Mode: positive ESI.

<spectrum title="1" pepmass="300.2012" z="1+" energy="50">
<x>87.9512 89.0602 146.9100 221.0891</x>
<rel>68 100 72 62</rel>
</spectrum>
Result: Tentative composition C12H30NO7+. Another ion of the same compound would help confirm this. Much of the strong signal is not assigned to this ion. Eluted at 419 s.

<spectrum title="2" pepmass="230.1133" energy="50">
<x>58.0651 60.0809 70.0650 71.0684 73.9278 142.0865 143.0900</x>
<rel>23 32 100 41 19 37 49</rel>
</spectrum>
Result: Small ions: 142.0865 C7H12NO2+, 70.0650 C4H8N+, 60.0809 C3H10N+, 58.0651 C3H8N+. Commonly read as 70.0650 (proline immonium), though other structures fit. No formula scored well. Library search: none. The spectrum may be mixed. Eluted at 420 s.

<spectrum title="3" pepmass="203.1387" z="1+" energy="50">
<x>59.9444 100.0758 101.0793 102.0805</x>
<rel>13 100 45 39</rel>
<annotation>"" "C5H10NO+" "" ""</annotation>
</spectrum>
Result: Tentative composition C9H19N2O3+. Estimated probability 0.71. Eluted at 420 s.

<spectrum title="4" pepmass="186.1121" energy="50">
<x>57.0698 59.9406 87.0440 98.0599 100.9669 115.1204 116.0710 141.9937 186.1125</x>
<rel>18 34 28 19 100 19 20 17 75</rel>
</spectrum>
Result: The ion is C9H16NO3+. This scan alone may not settle the call. Much of the strong signal is not assigned to this ion. The spectrum may be mixed. Eluted at 421 s.

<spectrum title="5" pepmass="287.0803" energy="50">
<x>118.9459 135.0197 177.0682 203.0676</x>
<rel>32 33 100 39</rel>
<annotation>"" "C4H8O3P+" "C7H14O3P+ from *CC1(CC)COP(C)(=O)OC1" ""</annotation>
</spectrum>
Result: [M+H]+ of C9H20O6P2, probably CCC1(COP(C)(=O)OC)COP(C)(=O)OC1. This scan alone may not settle the call. Estimated probability 0.73. Eluted at 421 s.
Chance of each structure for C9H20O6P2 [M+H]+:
0.73 CCC1(COP(C)(=O)OC)COP(C)(=O)OC1
0.27 none of these

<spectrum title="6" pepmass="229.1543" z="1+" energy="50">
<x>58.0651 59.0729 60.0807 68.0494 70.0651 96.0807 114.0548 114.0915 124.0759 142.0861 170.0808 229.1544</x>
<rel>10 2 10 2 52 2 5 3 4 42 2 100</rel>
<annotation>"C3H8N+" "" "C3H10N+" "" "C4H8N+" "C6H10N+" "C5H8NO2+" "C6H12NO+" "C7H10NO+" "C7H12NO2+ (C4H9NO lost)" "" "C11H21N2O3+ precursor"</annotation>
</spectrum>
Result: Tentatively Tmap, CC(C(=O)N1CCCC1C(=O)[O-])[N+](C)(C)C (C11H21N2O3, [M]+). Estimated probability 0.70. Eluted at 421 s.
Chance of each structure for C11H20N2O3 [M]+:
0.70 Tmap, CC(C(=O)N1CCCC1C(=O)[O-])[N+](C)(C)C
0.30 none of these

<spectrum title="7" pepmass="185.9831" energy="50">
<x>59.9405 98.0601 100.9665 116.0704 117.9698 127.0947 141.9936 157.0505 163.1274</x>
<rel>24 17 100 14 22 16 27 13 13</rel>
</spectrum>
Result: Likely inorganic or metal-containing ion. Estimated probability 0.80. Eluted at 421 s.

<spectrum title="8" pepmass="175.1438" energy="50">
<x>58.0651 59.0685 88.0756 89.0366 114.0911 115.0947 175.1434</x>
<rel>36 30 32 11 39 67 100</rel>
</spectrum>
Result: The ion is C8H19N2O2+. The spectrum may be mixed. Eluted at 421 s.

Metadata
Source: Homo sapiens (uninfected)
Acquired on: Thermo Orbitrap Exploris 240
Material: red blood cells
Treatment: vehicle (DMSO)
Time: 8 h
Health: uninfected
Sample: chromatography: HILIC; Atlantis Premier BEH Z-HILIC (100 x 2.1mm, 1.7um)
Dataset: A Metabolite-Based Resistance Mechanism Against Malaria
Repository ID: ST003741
